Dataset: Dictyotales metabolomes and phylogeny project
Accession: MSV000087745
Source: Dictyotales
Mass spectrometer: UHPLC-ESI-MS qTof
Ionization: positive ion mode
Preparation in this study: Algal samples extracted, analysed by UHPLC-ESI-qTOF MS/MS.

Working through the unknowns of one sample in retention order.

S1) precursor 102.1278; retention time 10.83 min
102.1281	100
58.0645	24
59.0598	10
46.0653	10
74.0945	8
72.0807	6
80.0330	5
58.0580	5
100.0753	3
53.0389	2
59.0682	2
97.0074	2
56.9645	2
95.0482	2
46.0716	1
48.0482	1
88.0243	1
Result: Tentatively Triethylamine, CCN(CC)CC (C6H15N, [M+H]+). Likely class: Organonitrogen compounds. This scan alone may not settle the call.
Candidates for C6H15N [M+H]+, with the chance of each: Triethylamine, CCN(CC)CC 63%; none of these 37%
Peaks: 102.1281: precursor; 72.0807: C4H10N+ loss of C2H6; 58.0645: C3H8N+ loss of C3H8; 46.0653: C2H8N+ loss of C4H8

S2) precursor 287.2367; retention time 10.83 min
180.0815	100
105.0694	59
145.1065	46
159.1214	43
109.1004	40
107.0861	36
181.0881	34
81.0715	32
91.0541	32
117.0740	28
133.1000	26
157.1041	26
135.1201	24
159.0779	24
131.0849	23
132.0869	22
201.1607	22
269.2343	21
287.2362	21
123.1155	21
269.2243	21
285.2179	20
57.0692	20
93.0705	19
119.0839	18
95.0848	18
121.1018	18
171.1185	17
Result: The ion is C20H31O+. Some main peaks are unassigned, so the spectrum may be mixed.

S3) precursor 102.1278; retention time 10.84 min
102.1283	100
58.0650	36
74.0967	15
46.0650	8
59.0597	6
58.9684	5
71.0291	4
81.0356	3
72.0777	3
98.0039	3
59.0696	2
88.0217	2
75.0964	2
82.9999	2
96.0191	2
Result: Tentatively Triethylamine, CCN(CC)CC (C6H15N, [M+H]+). Likely class: Organonitrogen compounds. This scan alone may not settle the call.
Candidates for C6H15N [M+H]+, with the chance of each: Triethylamine, CCN(CC)CC 63%; none of these 37%
Peaks: 102.1283: precursor; 74.0967: C4H12N+ loss of C2H4; 58.0650: C3H8N+ loss of C3H8; 46.0650: C2H8N+ loss of C4H8

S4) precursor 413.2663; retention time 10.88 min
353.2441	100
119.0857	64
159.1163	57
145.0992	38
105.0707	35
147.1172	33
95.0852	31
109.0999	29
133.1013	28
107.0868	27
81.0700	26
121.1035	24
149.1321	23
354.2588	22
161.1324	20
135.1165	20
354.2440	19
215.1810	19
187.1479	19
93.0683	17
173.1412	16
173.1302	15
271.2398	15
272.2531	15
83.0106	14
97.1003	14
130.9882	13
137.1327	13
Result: Fragments with one fitting formula: 161.1324 C12H17+, 159.1163 C12H15+, 149.1321 C11H17+, 147.1172 C11H15+, 137.1327 C10H17+, 135.1165 C10H15+, 133.1013 C10H13+, 119.0857 C9H11+, 105.0707 C8H9+, 97.1003 C7H13+, 95.0852 C7H11+, 81.0700 C6H9+.

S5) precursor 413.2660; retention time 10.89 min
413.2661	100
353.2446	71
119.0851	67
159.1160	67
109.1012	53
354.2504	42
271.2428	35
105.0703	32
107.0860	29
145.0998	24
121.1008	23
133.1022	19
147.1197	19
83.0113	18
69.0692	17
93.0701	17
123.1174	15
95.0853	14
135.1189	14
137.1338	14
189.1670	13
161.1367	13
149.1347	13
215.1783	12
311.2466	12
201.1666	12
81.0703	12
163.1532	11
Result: Likely formula C24H38O4 ([M+Na]+, ion C24H38NaO4+).
Peaks: 413.2661: precursor; 353.2446: C22H34NaO2+ loss of C2H4O2; 271.2428: C20H31+; 215.1783: C16H23+; 159.1160: C12H15+; 123.1174: C9H15+; 121.1008: C9H13+; 119.0851: C9H11+; 109.1012: C8H13+; 107.0860: C8H11+; 105.0703: C8H9+; 95.0853: C7H11+; 93.0701: C7H9+; 83.0113: C2H4NaO2+; 81.0703: C6H9+; 69.0692: C5H9+

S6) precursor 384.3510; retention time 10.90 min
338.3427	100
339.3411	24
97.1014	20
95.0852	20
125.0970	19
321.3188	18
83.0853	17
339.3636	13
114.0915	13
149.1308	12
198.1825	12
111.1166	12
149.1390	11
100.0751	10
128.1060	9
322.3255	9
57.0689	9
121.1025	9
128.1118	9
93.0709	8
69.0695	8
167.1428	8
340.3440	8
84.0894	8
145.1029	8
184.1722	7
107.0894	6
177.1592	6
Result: Fragments with one fitting formula: 149.1390 C5H17N4O+, 125.0970 C8H13O+, 114.0915 C6H12NO+, 111.1166 C8H15+, 97.1014 C7H13+, 95.0852 C7H11+, 83.0853 C6H11+, 69.0695 C5H9+.

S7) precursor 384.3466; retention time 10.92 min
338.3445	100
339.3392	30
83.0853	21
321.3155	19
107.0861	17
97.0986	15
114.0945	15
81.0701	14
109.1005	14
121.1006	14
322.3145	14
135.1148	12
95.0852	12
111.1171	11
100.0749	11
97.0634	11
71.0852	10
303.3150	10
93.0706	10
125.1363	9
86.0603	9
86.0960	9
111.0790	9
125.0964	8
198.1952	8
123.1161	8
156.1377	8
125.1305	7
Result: Likely formula C23H45NO3 ([M+H]+, ion C23H46NO3+).

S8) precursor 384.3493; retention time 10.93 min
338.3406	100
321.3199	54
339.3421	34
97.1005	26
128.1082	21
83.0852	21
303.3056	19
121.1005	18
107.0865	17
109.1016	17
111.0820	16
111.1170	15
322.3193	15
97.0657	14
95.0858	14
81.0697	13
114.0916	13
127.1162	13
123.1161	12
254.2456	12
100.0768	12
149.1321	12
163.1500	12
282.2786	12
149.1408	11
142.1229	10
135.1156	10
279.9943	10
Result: Fragments with one fitting formula: 149.1321 C11H17+, 142.1229 C8H16NO+, 123.1161 C9H15+, 121.1005 C9H13+, 114.0916 C6H12NO+, 111.1170 C8H15+, 109.1016 C8H13+, 97.1005 C7H13+, 95.0858 C7H11+, 83.0852 C6H11+, 81.0697 C6H9+.

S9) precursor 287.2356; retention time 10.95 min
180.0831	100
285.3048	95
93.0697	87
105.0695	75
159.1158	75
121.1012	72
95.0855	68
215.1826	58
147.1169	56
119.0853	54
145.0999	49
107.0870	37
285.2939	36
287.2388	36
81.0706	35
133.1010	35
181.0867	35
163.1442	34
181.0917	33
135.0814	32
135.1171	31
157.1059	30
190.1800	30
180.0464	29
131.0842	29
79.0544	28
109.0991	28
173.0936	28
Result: The ion is C20H31O+.

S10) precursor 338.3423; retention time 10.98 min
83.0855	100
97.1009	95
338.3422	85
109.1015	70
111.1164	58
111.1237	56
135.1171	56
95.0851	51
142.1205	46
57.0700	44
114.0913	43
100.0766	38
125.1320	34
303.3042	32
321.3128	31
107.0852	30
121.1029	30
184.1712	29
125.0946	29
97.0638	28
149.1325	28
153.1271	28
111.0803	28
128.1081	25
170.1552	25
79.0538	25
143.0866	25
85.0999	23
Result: Likely formula C22H43NO ([M+H]+, ion C22H44NO+). Likely class: Fatty Acyls.
Peaks: 338.3422: precursor; 303.3042: C22H39+ loss of H2O + NH3; 153.1271: C10H17O+; 149.1325: C11H17+; 135.1171: C10H15+; 125.1320: C9H17+; 114.0913: C6H12NO+; 111.1164: C8H15+; 111.0803: C7H11O+; 109.1015: C8H13+; 107.0852: C8H11+; 100.0766: C5H10NO+; 97.1009: C7H13+; 97.0638: C6H9O+; 95.0851: C7H11+; 83.0855: C6H11+; 79.0538: C6H7+; 57.0700: C4H9+

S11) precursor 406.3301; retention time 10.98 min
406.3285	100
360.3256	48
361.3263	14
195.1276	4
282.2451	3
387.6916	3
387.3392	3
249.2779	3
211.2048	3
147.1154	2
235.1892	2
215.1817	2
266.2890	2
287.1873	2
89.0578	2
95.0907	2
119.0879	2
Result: Mass differences fit CH2O2 to 360.3256. Formula candidates: C25H44NO3+ (score 0.60, explains 29%). The first would be C25H43NO3 as [M+H]+. Under C25H44NO3+: assigned ions: 360.3256 C24H42NO+, 211.2048 C14H27O+.

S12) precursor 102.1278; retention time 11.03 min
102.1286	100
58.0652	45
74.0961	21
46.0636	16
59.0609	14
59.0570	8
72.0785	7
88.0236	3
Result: Tentatively Triethylamine, CCN(CC)CC (C6H15N, [M+H]+). Likely class: Organonitrogen compounds. This scan alone may not settle the call.
Candidates for C6H15N [M+H]+, with the chance of each: Triethylamine, CCN(CC)CC 61%; none of these 39%
Peaks: 102.1286: precursor; 74.0961: C4H12N+ loss of C2H4; 58.0652: C3H8N+ loss of C3H8

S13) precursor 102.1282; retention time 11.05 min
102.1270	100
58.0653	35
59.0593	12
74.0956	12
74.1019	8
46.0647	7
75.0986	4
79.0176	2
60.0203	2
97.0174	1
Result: Tentatively Triethylamine, CCN(CC)CC (C6H15N, [M+H]+). Likely class: Organonitrogen compounds. This scan alone may not settle the call.
Candidates for C6H15N [M+H]+, with the chance of each: Triethylamine, CCN(CC)CC 61%; none of these 39%
Peaks: 102.1270: precursor; 74.0956: C4H12N+ loss of C2H4; 58.0653: C3H8N+ loss of C3H8; 46.0647: C2H8N+ loss of C4H8

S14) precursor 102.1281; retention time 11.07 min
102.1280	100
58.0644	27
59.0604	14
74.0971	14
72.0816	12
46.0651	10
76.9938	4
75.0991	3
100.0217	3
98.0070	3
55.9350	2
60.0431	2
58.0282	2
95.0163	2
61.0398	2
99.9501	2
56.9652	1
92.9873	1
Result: Tentatively Triethylamine, CCN(CC)CC (C6H15N, [M+H]+). Likely class: Organonitrogen compounds. This scan alone may not settle the call.
Candidates for C6H15N [M+H]+, with the chance of each: Triethylamine, CCN(CC)CC 61%; none of these 39%
Peaks: 102.1280: precursor; 74.0971: C4H12N+ loss of C2H4; 72.0816: C4H10N+ loss of C2H6; 58.0644: C3H8N+ loss of C3H8; 46.0651: C2H8N+ loss of C4H8

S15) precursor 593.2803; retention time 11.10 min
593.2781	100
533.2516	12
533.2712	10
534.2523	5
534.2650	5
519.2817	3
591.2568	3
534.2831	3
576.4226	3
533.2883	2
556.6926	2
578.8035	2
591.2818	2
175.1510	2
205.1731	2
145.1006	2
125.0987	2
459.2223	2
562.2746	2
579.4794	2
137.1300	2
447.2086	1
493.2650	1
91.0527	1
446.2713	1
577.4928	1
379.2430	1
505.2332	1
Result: Mass differences fit C2H2O3 to 519.2817. Fragments with one fitting formula: 145.1006 C11H13+.

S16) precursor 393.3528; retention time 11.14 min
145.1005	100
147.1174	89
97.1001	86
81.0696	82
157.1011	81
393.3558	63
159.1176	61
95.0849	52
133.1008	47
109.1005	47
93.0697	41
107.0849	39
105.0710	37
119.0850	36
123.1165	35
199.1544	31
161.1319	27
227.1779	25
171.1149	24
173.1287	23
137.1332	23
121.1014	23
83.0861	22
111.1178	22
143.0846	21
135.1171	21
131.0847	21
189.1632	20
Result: Fragments with one fitting formula: 161.1319 C12H17+, 159.1176 C12H15+, 157.1011 C12H13+, 147.1174 C11H15+, 145.1005 C11H13+, 143.0846 C11H11+, 137.1332 C10H17+, 135.1171 C10H15+, 133.1008 C10H13+, 131.0847 C10H11+, 123.1165 C9H15+, 121.1014 C9H13+, 119.0850 C9H11+, 109.1005 C8H13+, 107.0849 C8H11+, 95.0849 C7H11+, 93.0697 C7H9+, 83.0861 C6H11+, 81.0696 C6H9+.

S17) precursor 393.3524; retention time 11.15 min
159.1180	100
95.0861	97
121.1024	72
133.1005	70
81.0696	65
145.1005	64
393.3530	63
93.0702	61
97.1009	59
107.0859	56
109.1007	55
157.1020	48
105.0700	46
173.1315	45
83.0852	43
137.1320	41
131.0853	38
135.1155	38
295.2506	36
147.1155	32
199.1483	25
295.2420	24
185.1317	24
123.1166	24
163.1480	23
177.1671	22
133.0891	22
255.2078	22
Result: Tentative composition C29H45+. This scan alone may not settle the call.
Peaks: 393.3530: precursor; 295.2420: C22H31+ loss of C7H14; 199.1483: C15H19+; 185.1317: C14H17+; 173.1315: C13H17+; 163.1480: C12H19+; 157.1020: C12H13+; 145.1005: C11H13+; 137.1320: C10H17+; 133.1005: C10H13+; 131.0853: C10H11+; 123.1166: C9H15+; 109.1007: C8H13+; 107.0859: C8H11+; 105.0700: C8H9+; 97.1009: C7H13+; 95.0861: C7H11+; 93.0702: C7H9+; 83.0852: C6H11+; 81.0696: C6H9+

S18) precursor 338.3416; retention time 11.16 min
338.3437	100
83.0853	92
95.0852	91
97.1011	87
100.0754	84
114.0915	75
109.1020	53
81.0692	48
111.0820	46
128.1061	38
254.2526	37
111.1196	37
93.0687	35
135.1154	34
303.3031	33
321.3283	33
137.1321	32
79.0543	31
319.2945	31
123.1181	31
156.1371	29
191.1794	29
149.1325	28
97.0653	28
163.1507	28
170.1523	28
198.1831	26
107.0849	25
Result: Likely formula C22H43NO ([M+H]+, ion C22H44NO+). Likely class: Fatty Acyls.
Peaks: 338.3437: precursor; 303.3031: C22H39+ loss of H2O + NH3; 149.1325: C11H17+; 137.1321: C10H17+; 128.1061: C7H14NO+; 114.0915: C6H12NO+; 109.1020: C8H13+; 107.0849: C8H11+; 100.0754: C5H10NO+; 97.1011: C7H13+; 97.0653: C6H9O+; 95.0852: C7H11+; 83.0853: C6H11+; 81.0692: C6H9+; 79.0543: C6H7+

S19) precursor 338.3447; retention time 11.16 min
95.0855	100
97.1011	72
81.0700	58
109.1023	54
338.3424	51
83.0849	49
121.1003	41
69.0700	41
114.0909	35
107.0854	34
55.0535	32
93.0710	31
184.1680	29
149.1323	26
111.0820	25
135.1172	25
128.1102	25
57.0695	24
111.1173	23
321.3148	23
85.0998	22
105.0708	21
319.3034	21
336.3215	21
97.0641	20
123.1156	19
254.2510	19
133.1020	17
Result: Fragments with one fitting formula: 135.1172 C10H15+, 133.1020 C10H13+, 121.1003 C9H13+, 111.1173 C8H15+, 107.0854 C8H11+, 97.1011 C7H13+, 95.0855 C7H11+, 83.0849 C6H11+, 81.0700 C6H9+, 69.0700 C5H9+, 57.0695 C4H9+, 55.0535 C4H7+.
